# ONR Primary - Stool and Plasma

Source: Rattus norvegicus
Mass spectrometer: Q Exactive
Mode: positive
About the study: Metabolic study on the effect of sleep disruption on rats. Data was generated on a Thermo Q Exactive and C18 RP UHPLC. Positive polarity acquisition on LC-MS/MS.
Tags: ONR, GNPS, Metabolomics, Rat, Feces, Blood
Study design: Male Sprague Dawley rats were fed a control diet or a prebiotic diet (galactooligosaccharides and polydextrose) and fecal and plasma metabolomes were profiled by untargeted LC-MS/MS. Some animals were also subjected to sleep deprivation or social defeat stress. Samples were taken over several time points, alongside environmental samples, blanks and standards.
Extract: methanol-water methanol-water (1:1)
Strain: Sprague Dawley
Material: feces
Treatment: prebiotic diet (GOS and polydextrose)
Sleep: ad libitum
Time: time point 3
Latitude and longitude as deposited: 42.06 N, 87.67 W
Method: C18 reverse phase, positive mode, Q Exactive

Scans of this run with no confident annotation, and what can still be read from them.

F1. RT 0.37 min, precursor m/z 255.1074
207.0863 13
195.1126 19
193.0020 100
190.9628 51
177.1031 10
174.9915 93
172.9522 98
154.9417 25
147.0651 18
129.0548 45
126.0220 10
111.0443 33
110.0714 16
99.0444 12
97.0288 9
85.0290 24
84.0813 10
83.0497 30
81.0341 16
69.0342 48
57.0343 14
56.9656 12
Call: By mass alone: 110.0714 C5H8N3+, 85.0290 C4H5O2+, 84.0813 C5H10N+, 83.0497 C5H7O+, 81.0341 C5H5O+. Often a marker: 110.0714 (histidine immonium); isomers are possible.

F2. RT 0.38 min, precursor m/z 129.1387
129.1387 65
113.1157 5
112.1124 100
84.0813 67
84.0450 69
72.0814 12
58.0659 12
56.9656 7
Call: Ion C7H17N2+, likely [M+H]+ of C7H16N2; structure open. Estimated probability 0.90.
Structure candidates for C7H16N2 [M+H]+, most likely first: 0.28 3-pyrrolidin-1-ylpropan-1-amine, NCCCN1CCCC1 | 0.04 3-(butylideneamino)propan-1-amine, CCCC=NCCCN | 0.68 none of these
Peak formulas, by exact mass: 58.0659 C3H8N+ loss of C4H9N | 72.0814 C4H10N+ loss of C3H7N | 84.0813 C5H10N+ loss of C2H7N | 112.1124 C7H14N+ loss of NH3 | 129.1387 C7H17N2+ (precursor)

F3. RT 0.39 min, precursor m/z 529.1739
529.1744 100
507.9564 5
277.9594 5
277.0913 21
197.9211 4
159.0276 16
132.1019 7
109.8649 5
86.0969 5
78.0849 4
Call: By mass alone: 132.1019 C6H14NO2+, 86.0969 C5H12N+. Often a marker: 86.0969 (leucine or isoleucine immonium); isomers are possible.
